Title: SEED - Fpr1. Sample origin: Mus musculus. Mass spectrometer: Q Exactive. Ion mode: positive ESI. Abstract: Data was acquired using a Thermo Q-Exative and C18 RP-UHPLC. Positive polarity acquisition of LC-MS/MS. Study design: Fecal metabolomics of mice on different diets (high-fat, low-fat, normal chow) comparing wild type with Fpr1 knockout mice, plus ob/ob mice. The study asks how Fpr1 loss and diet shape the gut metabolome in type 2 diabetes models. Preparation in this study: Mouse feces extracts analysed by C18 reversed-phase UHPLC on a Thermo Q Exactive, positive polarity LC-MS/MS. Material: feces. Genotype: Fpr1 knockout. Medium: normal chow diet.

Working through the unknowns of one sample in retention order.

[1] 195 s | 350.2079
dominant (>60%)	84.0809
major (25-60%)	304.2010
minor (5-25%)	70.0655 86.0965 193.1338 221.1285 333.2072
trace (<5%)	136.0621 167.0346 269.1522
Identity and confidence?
Tentative composition C18H28N3O4+. This scan alone may not settle the call. (p = 0.86).
Annotated peaks: 304.2010: C17H26N3O2+ (CH2O2 lost); 221.1285: C12H17N2O2+; 193.1338: C11H17N2O+; 167.0346: C8H7O4+; 86.0965: C5H12N+; 84.0809: C5H10N+; 70.0655: C4H8N+

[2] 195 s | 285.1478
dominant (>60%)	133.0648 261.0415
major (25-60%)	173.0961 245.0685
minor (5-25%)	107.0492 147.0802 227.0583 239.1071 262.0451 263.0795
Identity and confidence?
Mass differences fit C2H6O to 239.1071. By mass alone: 107.0492 C7H7O+.

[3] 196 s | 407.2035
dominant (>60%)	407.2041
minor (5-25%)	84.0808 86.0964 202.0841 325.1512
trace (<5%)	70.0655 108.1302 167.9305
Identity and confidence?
By mass alone: 86.0964 C5H12N+, 84.0808 C5H10N+, 70.0655 C4H8N+. Commonly read as 86.0964 (leucine or isoleucine immonium), 84.0808 (lysine or pipecolate immonium), 70.0655 (proline immonium), though other structures fit.
